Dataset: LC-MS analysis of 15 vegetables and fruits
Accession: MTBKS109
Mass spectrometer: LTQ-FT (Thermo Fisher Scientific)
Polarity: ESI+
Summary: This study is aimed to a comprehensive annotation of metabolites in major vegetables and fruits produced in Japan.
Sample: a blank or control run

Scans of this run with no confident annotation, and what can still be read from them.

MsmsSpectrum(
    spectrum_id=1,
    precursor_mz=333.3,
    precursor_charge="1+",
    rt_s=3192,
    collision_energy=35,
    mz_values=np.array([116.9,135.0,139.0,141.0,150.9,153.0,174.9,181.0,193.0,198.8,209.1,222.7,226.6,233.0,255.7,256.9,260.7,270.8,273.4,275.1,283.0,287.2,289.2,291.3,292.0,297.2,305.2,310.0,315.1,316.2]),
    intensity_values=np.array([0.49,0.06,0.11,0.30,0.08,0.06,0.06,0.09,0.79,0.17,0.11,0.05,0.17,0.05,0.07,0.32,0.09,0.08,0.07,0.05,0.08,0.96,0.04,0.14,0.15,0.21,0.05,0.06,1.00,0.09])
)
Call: Ion formula probably C19H41O4+. The call may need more than this one scan.

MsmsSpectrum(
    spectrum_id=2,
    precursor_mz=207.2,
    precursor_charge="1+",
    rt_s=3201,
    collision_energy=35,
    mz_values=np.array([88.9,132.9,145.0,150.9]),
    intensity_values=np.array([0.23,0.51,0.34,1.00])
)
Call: Ion formula probably C10H23O4+. The call may need more than this one scan.

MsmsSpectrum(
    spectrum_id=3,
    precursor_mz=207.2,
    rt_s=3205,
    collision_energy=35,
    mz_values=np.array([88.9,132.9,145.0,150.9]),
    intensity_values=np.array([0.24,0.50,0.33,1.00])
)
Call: Ion formula probably C10H23O4+. The call may need more than this one scan.

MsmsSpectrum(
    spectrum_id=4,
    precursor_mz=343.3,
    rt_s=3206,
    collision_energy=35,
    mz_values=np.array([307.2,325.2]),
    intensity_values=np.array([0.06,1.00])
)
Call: Ion formula probably C20H39O2S+. The call may need more than this one scan.

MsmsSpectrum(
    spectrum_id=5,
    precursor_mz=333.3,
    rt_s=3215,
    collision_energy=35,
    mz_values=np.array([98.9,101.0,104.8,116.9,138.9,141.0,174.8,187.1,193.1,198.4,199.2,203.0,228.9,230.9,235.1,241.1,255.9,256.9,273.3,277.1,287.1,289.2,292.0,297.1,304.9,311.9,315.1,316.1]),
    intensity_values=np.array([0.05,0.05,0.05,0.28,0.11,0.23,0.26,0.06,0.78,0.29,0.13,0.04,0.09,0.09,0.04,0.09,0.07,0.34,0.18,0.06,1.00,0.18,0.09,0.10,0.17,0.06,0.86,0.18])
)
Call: Ion formula probably C19H41O4+. The call may need more than this one scan.

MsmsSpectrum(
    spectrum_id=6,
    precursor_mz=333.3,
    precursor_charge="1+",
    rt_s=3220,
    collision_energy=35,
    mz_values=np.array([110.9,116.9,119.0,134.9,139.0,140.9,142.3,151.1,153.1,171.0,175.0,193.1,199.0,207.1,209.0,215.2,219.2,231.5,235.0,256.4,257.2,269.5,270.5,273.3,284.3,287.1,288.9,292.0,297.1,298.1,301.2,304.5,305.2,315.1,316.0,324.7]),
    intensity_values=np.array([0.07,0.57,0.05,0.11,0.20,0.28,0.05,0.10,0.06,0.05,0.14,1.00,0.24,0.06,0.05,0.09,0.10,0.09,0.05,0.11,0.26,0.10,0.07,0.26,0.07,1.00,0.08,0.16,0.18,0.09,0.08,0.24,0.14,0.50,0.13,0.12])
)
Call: Ion formula probably C19H41O4+. The call may need more than this one scan.

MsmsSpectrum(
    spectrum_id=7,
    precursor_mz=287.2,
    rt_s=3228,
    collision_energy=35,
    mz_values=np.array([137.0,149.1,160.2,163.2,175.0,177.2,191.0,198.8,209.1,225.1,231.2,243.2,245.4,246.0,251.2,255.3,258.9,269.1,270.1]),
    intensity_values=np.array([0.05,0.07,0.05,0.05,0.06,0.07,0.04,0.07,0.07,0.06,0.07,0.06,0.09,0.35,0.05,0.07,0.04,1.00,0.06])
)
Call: Ion formula probably C16H31O4+. The call may need more than this one scan.

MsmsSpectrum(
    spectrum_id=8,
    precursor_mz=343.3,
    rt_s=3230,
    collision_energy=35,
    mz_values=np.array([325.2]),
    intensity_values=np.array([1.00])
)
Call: Ion formula probably C20H39O2S+. The call may need more than this one scan.

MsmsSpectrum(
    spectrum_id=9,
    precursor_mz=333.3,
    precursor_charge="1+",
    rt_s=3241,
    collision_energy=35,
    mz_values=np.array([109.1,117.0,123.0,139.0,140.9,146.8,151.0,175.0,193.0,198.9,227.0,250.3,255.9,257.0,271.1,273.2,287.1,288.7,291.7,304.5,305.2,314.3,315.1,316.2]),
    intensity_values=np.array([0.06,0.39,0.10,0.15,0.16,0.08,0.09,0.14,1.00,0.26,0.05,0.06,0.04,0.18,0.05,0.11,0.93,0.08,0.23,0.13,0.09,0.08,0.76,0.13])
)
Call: Ion formula probably C19H41O4+. The call may need more than this one scan.

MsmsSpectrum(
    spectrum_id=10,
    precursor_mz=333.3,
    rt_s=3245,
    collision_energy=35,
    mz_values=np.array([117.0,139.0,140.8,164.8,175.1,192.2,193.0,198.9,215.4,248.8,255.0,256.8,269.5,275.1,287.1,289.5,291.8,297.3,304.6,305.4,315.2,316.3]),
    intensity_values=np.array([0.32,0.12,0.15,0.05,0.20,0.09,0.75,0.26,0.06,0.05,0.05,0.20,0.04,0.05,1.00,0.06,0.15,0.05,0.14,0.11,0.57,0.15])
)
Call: Ion formula probably C19H41O4+. The call may need more than this one scan.

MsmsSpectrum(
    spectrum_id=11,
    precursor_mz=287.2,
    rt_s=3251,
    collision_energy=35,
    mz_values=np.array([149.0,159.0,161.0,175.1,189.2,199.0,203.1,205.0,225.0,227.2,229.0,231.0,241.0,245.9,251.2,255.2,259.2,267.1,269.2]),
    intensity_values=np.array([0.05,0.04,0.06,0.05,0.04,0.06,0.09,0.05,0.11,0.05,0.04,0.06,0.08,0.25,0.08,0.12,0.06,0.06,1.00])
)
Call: Ion formula probably C16H31O4+. The call may need more than this one scan.

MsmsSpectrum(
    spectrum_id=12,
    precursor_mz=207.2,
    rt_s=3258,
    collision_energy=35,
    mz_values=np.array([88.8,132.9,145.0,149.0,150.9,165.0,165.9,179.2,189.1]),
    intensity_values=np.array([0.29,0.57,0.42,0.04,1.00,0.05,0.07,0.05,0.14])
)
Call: Ion formula probably C10H23O4+. The call may need more than this one scan.

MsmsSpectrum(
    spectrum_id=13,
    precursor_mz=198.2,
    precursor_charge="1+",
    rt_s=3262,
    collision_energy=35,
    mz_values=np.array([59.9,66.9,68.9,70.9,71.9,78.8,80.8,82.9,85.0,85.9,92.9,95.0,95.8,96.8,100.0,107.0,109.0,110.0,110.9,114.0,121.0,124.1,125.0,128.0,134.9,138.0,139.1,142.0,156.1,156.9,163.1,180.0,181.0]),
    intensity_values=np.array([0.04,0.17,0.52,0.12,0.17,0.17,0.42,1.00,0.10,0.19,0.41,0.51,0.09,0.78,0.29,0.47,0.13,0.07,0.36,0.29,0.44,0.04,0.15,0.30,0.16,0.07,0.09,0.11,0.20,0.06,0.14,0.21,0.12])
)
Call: Ion formula probably C12H24NO+. The call may need more than this one scan.

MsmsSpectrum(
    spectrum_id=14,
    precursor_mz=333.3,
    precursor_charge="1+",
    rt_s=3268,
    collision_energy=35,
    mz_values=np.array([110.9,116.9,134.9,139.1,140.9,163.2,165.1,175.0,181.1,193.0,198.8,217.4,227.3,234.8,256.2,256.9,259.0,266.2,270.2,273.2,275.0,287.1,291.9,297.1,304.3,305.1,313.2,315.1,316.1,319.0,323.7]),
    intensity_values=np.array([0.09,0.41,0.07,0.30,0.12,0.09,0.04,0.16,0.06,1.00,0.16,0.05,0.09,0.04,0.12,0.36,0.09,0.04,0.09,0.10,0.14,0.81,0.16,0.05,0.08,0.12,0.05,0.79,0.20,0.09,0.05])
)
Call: Ion formula probably C19H41O4+. The call may need more than this one scan.

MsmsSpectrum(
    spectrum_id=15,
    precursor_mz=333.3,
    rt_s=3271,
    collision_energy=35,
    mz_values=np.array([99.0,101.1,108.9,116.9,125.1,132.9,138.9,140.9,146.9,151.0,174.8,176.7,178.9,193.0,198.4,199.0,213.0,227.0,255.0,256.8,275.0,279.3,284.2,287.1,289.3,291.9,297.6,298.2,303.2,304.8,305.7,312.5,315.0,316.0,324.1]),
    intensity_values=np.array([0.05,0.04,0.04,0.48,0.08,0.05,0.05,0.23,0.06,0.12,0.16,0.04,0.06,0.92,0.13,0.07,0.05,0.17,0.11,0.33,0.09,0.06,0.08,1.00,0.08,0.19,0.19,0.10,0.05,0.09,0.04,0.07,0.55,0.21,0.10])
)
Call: Ion formula probably C19H41O4+. The call may need more than this one scan.

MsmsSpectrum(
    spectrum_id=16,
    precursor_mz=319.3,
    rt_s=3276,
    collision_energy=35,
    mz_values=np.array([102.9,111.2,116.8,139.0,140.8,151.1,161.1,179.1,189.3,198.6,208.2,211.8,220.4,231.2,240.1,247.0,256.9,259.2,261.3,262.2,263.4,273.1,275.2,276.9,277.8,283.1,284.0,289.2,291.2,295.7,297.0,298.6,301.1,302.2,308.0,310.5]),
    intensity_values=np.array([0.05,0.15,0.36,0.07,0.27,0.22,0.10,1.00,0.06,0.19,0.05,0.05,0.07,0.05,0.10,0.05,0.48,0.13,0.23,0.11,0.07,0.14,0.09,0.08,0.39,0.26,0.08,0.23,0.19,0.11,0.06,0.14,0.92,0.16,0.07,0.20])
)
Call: Ion formula probably C18H39O4+. The call may need more than this one scan.
